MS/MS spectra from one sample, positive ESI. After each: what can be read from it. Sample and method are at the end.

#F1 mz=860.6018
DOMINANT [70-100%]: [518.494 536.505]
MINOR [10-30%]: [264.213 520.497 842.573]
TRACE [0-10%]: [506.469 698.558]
Tentative composition C46H86NO13+. Retention time: 32.3 min.

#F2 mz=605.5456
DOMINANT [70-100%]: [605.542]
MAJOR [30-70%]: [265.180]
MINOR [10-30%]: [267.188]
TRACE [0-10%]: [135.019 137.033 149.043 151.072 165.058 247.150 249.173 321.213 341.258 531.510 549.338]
Likely formula C39H74O5 ([M+H-H2O]+, ion C39H73O4+). Class: Glycerolipids. A better scan would help confirm this. (p = 0.88). Retention time: 32.4 min.
Fragment ions: 605.542: C39H73O4+ precursor; 531.510: C36H67O2+ (C3H6O2 lost); 265.180: C16H25O3+

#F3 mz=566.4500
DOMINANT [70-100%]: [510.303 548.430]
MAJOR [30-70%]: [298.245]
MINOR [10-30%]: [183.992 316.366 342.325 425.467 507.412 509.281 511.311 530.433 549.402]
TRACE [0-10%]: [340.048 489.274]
Composition C30H65NO6P+; not identified further. A better scan would help confirm this. Retention time: 32.5 min.

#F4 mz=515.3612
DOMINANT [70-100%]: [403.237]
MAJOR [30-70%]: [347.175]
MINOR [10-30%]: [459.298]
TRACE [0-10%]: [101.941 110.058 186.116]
Tentatively Irgafos 38, CCOP(Oc1c(C)cc(C(C)(C)C)cc1C(C)(C)C)Oc1c(C)cc(C(C)(C)C)cc1C(C)(C)C or a related isomer (C32H51O3P, [M+H]+). Class: Benzene and substituted derivatives. (p = 0.52). Retention time: 32.5 min.
Candidates for C32H51O3P [M+H]+, with the chance of each: 21% Irgafos 38, CCOP(Oc1c(C)cc(C(C)(C)C)cc1C(C)(C)C)Oc1c(C)cc(C(C)(C)C)cc1C(C)(C)C; 7% CCCCOP(Oc1ccc(C(C)(C)C)cc1C(C)(C)C)Oc1ccc(C(C)(C)C)cc1C(C)(C)C (in silico); 7% tert-butyl bis(2,4-ditert-butylphenyl) phosphite, CC(C)(C)OP(Oc1ccc(C(C)(C)C)cc1C(C)(C)C)Oc1ccc(C(C)(C)C)cc1C(C)(C)C; 65% not listed
Fragment ions: 459.298: C28H44O3P+ (C4H8 lost); 403.237: C24H36O3P+; 347.175: C20H28O3P+

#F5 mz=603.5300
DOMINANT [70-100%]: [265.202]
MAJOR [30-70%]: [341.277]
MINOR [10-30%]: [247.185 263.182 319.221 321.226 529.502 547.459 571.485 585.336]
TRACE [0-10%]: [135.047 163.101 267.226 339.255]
Composition C39H71O4+; not identified further. A better scan would help confirm this. Retention time: 32.6 min.

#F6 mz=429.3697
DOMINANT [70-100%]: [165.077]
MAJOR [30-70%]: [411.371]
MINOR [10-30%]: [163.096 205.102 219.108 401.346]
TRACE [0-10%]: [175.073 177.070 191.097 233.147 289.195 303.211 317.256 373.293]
Tentative composition C29H49O2+. A better scan would help confirm this. Some main peaks are unassigned, so the spectrum may be mixed. Retention time: 32.6 min.

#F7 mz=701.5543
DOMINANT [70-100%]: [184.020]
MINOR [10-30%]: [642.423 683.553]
Tentative composition C39H78N2O6P+. A better scan would help confirm this. Retention time: 32.6 min.

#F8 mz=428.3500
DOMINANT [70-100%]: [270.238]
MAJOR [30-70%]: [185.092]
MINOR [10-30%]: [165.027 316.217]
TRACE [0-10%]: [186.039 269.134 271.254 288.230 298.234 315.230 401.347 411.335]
Tentative composition C28H46NO2+. A better scan would help confirm this. Retention time: 32.7 min.

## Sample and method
Source: Homo sapiens
Mass spectrometer: LTQ Orbitrap Velos
Preparation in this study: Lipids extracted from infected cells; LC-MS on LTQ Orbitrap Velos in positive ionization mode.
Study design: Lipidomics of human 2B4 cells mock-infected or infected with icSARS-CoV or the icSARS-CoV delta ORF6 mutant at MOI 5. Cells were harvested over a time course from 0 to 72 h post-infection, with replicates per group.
Strain: 2B4
Dose: MOI 5
Material: cells
Time: 72 h post-infection
Method: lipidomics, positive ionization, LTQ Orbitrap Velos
Treatment: mock infection
Title: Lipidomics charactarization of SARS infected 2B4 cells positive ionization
Tags: proteomics
